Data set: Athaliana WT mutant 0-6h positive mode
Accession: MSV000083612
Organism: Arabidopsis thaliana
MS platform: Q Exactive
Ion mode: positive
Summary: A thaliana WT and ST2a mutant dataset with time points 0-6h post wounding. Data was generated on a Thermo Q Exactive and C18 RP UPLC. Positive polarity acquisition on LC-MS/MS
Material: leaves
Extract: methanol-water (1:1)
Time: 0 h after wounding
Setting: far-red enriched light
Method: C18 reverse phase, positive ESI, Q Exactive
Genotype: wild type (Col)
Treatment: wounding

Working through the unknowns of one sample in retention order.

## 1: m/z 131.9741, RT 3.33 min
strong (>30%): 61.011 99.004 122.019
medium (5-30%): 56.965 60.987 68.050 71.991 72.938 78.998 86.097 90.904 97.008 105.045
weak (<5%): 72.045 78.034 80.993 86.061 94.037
Formula: undetermined. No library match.

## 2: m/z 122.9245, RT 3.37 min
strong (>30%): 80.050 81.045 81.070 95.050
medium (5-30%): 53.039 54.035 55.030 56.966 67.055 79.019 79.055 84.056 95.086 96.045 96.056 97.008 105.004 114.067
Formula: undetermined. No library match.

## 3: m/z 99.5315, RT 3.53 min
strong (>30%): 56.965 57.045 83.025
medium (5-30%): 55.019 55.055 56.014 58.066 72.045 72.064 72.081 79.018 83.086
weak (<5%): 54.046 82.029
Formula: undetermined. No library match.

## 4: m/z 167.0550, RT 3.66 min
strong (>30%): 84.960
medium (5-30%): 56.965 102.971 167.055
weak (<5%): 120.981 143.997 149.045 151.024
C6H7N4O2+; most likely C6H6N4O2 as [M+H]+. No structure assigned. Much of the strong signal is not assigned to this ion.

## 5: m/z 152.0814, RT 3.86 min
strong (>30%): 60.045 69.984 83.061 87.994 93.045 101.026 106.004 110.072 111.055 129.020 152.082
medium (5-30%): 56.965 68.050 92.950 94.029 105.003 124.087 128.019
Tentative composition C7H10N3O+.

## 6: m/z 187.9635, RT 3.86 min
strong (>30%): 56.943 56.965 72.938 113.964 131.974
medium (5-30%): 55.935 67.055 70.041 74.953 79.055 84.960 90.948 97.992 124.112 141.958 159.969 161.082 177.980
Reads as inorganic or metal-containing ion.

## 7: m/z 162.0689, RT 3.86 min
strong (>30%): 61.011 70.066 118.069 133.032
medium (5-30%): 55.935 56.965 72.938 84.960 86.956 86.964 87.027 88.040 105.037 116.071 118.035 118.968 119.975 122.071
By mass alone: 70.066 C4H8N+. Often a marker: 70.066 (proline immonium); isomers are possible. Formula: undetermined. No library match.

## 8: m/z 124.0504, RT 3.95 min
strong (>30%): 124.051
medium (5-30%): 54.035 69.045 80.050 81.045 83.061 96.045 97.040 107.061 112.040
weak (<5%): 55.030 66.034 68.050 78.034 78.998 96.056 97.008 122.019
Tentative composition C5H6N3O+. The call may need more than this one scan.
